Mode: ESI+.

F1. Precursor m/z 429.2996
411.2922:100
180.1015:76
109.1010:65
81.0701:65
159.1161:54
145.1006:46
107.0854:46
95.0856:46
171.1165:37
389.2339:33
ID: Ion formula C27H41O4+; adduct and structure open. Retention time: 4.0 min.
Peaks: 171.1165 = C13H15+; 159.1161 = C12H15+; 145.1006 = C11H13+; 109.1010 = C8H13+; 107.0854 = C8H11+; 95.0856 = C7H11+; 81.0701 = C6H9+

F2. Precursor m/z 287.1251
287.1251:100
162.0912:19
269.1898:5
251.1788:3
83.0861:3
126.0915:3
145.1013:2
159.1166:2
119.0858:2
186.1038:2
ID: C15H20NaO4+; most likely C15H20O4 as [M+Na]+. No structure assigned. Retention time: 4.0 min.

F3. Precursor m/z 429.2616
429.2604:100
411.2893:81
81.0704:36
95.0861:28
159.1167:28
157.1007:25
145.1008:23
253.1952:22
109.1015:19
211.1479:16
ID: C24H38NaO5+; most likely C24H38O5 as [M+Na]+. No structure assigned. Retention time: 4.0 min.
Ranked candidates for C24H38O5 [M+Na]+: 3-alpha-7-beta-12-keto, CC(CCC(=O)O)C1CCC2C3C(O)CC4CC(O)CCC4(C)C3CC(=O)C12C: 0.14; other: 0.86
Peaks: 429.2604 = C24H38NaO5+ precursor; 253.1952 = C19H25+; 211.1479 = C16H19+; 159.1167 = C12H15+; 157.1007 = C12H13+; 145.1008 = C11H13+; 109.1015 = C8H13+; 95.0861 = C7H11+; 81.0704 = C6H9+

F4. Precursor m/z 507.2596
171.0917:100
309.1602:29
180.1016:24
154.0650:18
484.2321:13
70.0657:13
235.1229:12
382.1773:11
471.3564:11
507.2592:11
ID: Best ion formula, uncertain: C28H35N4O5+. Retention time: 4.0 min.
Peaks: 507.2592 = C28H35N4O5+ precursor; 382.1773 = C21H24N3O4+; 309.1602 = C19H21N2O2+; 235.1229 = C16H15N2+; 180.1016 = C10H14NO2+; 171.0917 = C11H11N2+; 154.0650 = C11H8N+; 70.0657 = C4H8N+

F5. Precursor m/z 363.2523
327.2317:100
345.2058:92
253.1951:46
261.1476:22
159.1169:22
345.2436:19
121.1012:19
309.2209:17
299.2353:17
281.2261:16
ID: C22H35O4+; most likely C22H34O4 as [M+H]+. No structure assigned. Likely class: Steroids and steroid derivatives. Retention time: 4.0 min.
Peaks: 345.2436 = C22H33O3+; 327.2317 = C22H31O2+; 309.2209 = C22H29O+; 281.2261 = C21H29+; 253.1951 = C19H25+; 159.1169 = C12H15+; 121.1012 = C9H13+

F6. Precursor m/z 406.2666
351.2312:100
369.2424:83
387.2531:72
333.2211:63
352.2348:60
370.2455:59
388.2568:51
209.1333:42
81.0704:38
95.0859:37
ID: C24H37O5+; most likely C24H36O5 as [M+H]+. No structure assigned. Likely class: Steroids and steroid derivatives. What was isolated is the M+1 isotope of that ion. Retention time: 4.0 min.

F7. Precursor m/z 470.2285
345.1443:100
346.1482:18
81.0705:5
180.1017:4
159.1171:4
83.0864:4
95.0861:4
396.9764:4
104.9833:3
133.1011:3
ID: Candidate ion formulas, none certain: C25H32N3O6+ (60% of fragment height). Fragments with one fitting formula: 81.0705 C6H9+. Retention time: 4.1 min.

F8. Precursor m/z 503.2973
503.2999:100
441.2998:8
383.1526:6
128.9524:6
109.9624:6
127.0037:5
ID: Best ion formula, uncertain: C27H44NaO7+. Retention time: 4.1 min.

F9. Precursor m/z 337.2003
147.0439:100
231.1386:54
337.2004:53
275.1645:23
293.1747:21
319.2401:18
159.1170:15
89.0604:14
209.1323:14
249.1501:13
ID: C19H29O5+; most likely C19H28O5 as [M+H]+. No structure assigned. This scan alone may not settle the call. Retention time: 4.1 min.
Peaks: 337.2004 = C19H29O5+ precursor; 293.1747 = C17H25O4+; 275.1645 = C17H23O3+; 231.1386 = C15H19O2+; 209.1323 = C16H17+; 159.1170 = C12H15+; 147.0439 = C9H7O2+

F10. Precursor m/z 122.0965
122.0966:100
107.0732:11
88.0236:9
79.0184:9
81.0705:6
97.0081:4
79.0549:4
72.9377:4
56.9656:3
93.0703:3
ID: Ion formula C8H12N+; adduct and structure open. Retention time: 4.1 min.

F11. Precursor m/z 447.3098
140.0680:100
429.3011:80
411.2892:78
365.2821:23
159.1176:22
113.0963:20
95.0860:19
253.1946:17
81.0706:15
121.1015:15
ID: Ion formula C27H43O5+; adduct and structure open. Retention time: 4.1 min.
Peaks: 429.3011 = C27H41O4+; 411.2892 = C27H39O3+; 253.1946 = C19H25+; 159.1176 = C12H15+; 121.1015 = C9H13+; 113.0963 = C7H13O+; 95.0860 = C7H11+; 81.0706 = C6H9+

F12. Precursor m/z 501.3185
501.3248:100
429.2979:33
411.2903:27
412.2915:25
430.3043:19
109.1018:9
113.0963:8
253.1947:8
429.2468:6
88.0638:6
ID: Fragments with one fitting formula: 113.0963 C7H13O+, 109.1018 C8H13+. Retention time: 4.1 min.

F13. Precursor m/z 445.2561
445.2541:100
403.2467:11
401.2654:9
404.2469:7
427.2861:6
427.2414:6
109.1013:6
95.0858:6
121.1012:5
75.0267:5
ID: Neutral losses: C2H2O to 403.2467. Fragments with one fitting formula: 121.1012 C9H13+, 109.1013 C8H13+, 95.0858 C7H11+. Retention time: 4.1 min.

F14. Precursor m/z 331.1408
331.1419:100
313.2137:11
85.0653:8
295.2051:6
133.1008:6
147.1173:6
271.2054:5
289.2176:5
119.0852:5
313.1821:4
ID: Fragments with one fitting formula: 147.1173 C11H15+, 133.1008 C10H13+, 119.0852 C9H11+, 85.0653 C5H9O+. Retention time: 4.2 min.

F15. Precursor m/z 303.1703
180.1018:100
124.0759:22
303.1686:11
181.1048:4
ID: Best ion formula, uncertain: C17H23N2O3+. Retention time: 4.2 min.
Peaks: 303.1686 = C17H23N2O3+ precursor; 180.1018 = C10H14NO2+; 124.0759 = C7H10NO+

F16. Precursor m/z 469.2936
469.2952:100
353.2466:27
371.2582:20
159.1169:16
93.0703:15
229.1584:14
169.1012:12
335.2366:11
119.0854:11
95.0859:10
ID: Fragments with one fitting formula: 169.1012 C13H13+, 159.1169 C12H15+, 119.0854 C9H11+, 95.0859 C7H11+, 93.0703 C7H9+. Retention time: 4.2 min.

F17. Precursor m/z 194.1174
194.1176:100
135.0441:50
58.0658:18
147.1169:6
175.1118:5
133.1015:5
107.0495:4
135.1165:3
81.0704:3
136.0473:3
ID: Tentatively (4-carboxyphenyl)methyl-trimethylazanium, C[N+](C)(C)Cc1ccc(C(=O)O)cc1 (C11H16NO2, [M]+). Retention time: 4.2 min.
Ranked candidates for C11H16NO2 [M]+: (4-carboxyphenyl)methyl-trimethylazanium, C[N+](C)(C)Cc1ccc(C(=O)O)cc1: 0.53; (3-carboxyphenyl)methyl-trimethylazanium, C[N+](C)(C)Cc1cccc(C(=O)O)c1: 0.06; other: 0.41
Peaks: 194.1176 = C11H16NO2+ precursor; 135.1165 = C10H15+; 135.0441 = C8H7O2+; 133.1015 = C10H13+; 107.0495 = C7H7O+; 81.0704 = C6H9+; 58.0658 = C3H8N+

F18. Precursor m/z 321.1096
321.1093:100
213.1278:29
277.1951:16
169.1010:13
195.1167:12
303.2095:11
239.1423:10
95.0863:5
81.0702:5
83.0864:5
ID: C18H18NaO4+; most likely C18H18O4 as [M+Na]+. No structure assigned. This scan alone may not settle the call. Retention time: 4.2 min.
Ranked candidates for C18H18O4 [M+Na]+: metochalcone, COc1ccc(C=CC(=O)c2ccc(OC)cc2OC)cc1: 0.35; 5,7-dimethoxy-8-methyl-2-phenyl-2,3-dihydrochromen-4-one, COc1cc(OC)c2c(c1C)OC(c1ccccc1)CC2=O: 0.05; other: 0.60
Peaks: 321.1093 = C18H18NaO4+ precursor; 213.1278 = C15H17O+; 195.1167 = C15H15+; 169.1010 = C13H13+; 95.0863 = C7H11+; 83.0864 = C6H11+; 81.0702 = C6H9+

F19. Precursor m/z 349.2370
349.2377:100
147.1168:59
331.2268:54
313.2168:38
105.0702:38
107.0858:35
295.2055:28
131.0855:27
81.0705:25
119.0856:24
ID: Tentatively Alfadolone, CC12CC(=O)C3C(CCC4CC(O)CCC43C)C1CCC2C(=O)CO or a related isomer (C21H32O4, [M+H]+). Retention time: 4.3 min.
Ranked candidates for C21H32O4 [M+H]+: Alfadolone, CC12CC(=O)C3C(CCC4CC(O)CCC43C)C1CCC2C(=O)CO: 0.23; CC(=O)C1(O)CCC2C3CCC4CC(O)CCC4(C)C3C(=O)CC21C: 0.20; CC(=O)C1CCC2C3CCC4CC(O)C(O)CC4(C)C3C(=O)CC12C: 0.07; other: 0.50
Peaks: 349.2377 = C21H33O4+ precursor; 331.2268 = C21H31O3+; 313.2168 = C21H29O2+; 295.2055 = C21H27O+; 147.1168 = C11H15+; 131.0855 = C10H11+; 119.0856 = C9H11+; 107.0858 = C8H11+; 105.0702 = C8H9+; 81.0705 = C6H9+

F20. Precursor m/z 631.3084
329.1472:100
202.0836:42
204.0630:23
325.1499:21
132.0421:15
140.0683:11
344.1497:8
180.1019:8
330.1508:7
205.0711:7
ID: Best ion formula, uncertain: C33H44N4NaO7+. Retention time: 4.3 min.
Ranked candidates for C33H44N4O7 [M+Na]+: CCC1=C(C)C(Cc2[nH]c(Cc3[nH]c(CC4NC(=O)C(C)=C4CCO)c(C)c3CCC(=O)O)c(CCC(=O)O)c2C)NC1=O: 0.25; other: 0.75
Peaks: 344.1497 = C19H22NO5+; 205.0711 = C8H13O6+; 204.0630 = C9H11NNaO3+; 202.0836 = C10H13NNaO2+; 180.1019 = C10H14NO2+; 140.0683 = C5H11NNaO2+; 132.0421 = C6H7NNaO+

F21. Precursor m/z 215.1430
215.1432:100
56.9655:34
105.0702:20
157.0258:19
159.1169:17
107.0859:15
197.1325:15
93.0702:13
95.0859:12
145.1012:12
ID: Ion formula C15H19O+; adduct and structure open. Retention time: 4.3 min.
Peaks: 215.1432 = C15H19O+ precursor; 197.1325 = C15H17+; 159.1169 = C12H15+; 145.1012 = C11H13+; 107.0859 = C8H11+; 105.0702 = C8H9+; 95.0859 = C7H11+; 93.0702 = C7H9+

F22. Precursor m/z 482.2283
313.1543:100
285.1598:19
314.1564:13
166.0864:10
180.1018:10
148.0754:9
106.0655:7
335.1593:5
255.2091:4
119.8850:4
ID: Best ion formula, uncertain: C26H32N3O6+. This ion alone may not settle the call. Retention time: 4.3 min.
Peaks: 313.1543 = C18H21N2O3+; 285.1598 = C17H21N2O2+; 180.1018 = C10H14NO2+; 166.0864 = C9H12NO2+; 148.0754 = C9H10NO+; 106.0655 = C7H8N+

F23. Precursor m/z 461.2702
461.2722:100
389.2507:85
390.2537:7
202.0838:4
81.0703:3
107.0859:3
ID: Best ion formula, uncertain: C21H42NaO9+. This scan alone may not settle the call. Retention time: 4.3 min.
Ranked candidates for C21H42O9 [M+Na]+: CC(O)COC(C)COC(C)COC(C)COC(C)COC(C)COCCC(=O)O: 0.13; CC(O)COC(C)COC(C)COC(C)COC(C)COC(C)COC(C)C(=O)O (in silico): 0.06; other: 0.81
Peaks: 461.2722 = C21H42NaO9+ precursor; 389.2507 = C18H38NaO7+

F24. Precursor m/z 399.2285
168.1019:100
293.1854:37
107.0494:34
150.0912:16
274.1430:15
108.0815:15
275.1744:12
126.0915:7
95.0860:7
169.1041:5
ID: C23H31N2O4+; most likely C23H30N2O4 as [M+H]+. No structure assigned. Retention time: 4.3 min.
Peaks: 293.1854 = C16H25N2O3+; 168.1019 = C9H14NO2+; 150.0912 = C9H12NO+; 126.0915 = C7H12NO+; 108.0815 = C7H10N+; 107.0494 = C7H7O+; 95.0860 = C7H11+

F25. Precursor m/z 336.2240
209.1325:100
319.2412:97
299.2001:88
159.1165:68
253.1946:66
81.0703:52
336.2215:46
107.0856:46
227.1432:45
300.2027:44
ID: Best ion formula, uncertain: C20H31O4+. What was isolated is the M+1 isotope of that ion. Retention time: 4.4 min.

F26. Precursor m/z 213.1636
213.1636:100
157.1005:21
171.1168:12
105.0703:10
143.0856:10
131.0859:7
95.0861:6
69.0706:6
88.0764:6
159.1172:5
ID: Neutral losses: C3H6 to 171.1168, C4H8 to 157.1005. Fragments with one fitting formula: 171.1168 C13H15+, 159.1172 C12H15+, 143.0856 C11H11+, 131.0859 C10H11+, 105.0703 C8H9+, 95.0861 C7H11+, 69.0706 C5H9+. Retention time: 4.4 min.

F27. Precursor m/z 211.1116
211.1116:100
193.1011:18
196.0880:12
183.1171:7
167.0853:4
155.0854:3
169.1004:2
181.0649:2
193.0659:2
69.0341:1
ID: C15H15O+; most likely C15H14O as [M+H]+. No structure assigned. Retention time: 4.4 min.
Peaks: 211.1116 = C15H15O+ precursor; 196.0880 = C14H12O+•; 193.1011 = C15H13+; 183.1171 = C14H15+; 181.0649 = C13H9O+; 167.0853 = C13H11+; 155.0854 = C12H11+; 69.0341 = C4H5O+

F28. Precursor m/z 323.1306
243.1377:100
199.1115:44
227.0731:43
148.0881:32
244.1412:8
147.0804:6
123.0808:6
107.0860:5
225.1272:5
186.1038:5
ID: Fragments with one fitting formula: 123.0808 C8H11O+, 107.0860 C8H11+. Retention time: 4.4 min.

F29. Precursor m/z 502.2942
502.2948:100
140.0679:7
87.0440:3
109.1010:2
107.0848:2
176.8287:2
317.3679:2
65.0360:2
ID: Fragments with one fitting formula: 109.1010 C8H13+, 87.0440 C4H7O2+. Retention time: 4.4 min.

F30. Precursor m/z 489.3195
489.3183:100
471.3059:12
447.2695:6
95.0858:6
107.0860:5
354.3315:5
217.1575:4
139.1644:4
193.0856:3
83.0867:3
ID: Ion formula C27H46NaO6+; adduct and structure open. This scan alone may not settle the call. Retention time: 4.4 min.

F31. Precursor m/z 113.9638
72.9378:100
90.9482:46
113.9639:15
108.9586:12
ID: Likely iron adduct ion: FeC2H4NO+. Retention time: 4.4 min.

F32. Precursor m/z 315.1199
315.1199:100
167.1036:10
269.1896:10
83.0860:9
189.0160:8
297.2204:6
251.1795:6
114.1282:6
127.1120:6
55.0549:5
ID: Best ion formula, uncertain: C16H20NaO5+. Retention time: 4.4 min.
Ranked candidates for C16H20O5 [M+Na]+: Methoxyamericanolide A, COC12CC(C)C34OC3CC3(C)OC34CC1=C(C)C(=O)O2: 0.10; other: 0.90
Peaks: 315.1199 = C16H20NaO5+ precursor; 189.0160 = C8H6NaO4+; 167.1036 = C8H16NaO2+; 127.1120 = C8H15O+; 83.0860 = C6H11+; 55.0549 = C4H7+

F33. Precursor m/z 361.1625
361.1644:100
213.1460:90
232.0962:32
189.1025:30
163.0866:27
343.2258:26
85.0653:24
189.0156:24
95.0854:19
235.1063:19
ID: Fragments with one fitting formula: 95.0854 C7H11+, 85.0653 C5H9O+. Retention time: 4.5 min.

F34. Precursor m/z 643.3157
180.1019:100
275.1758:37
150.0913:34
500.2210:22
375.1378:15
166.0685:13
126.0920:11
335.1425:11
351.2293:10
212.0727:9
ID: C33H47N4O7S+; most likely C33H46N4O7S as [M+H]+. No structure assigned. Likely class: Tetrapyrroles and derivatives. Retention time: 4.5 min.
Peaks: 500.2210 = C26H34N3O5S+; 375.1378 = C19H23N2O4S+; 351.2293 = C19H31N2O4+; 275.1758 = C16H23N2O2+; 180.1019 = C10H14NO2+; 166.0685 = C9H12NS+; 150.0913 = C9H12NO+; 126.0920 = C7H12NO+

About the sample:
Organism or sample type: Rattus norvegicus
Mass spectrometer: Q Exactive
Study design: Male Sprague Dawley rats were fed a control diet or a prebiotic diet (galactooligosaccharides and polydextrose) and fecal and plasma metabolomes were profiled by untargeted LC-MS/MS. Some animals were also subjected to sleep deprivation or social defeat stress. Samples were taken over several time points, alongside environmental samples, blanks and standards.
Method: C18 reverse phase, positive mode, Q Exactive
Sleep: ad libitum
Extract: methanol-water methanol-water (1:1)
Treatment: control diet
Latitude and longitude as deposited: 42.06 N, 87.67 W
Strain: Sprague Dawley
Time: time point 3
Material: feces
Dataset: ONR Primary - Stool and Plasma
Tags: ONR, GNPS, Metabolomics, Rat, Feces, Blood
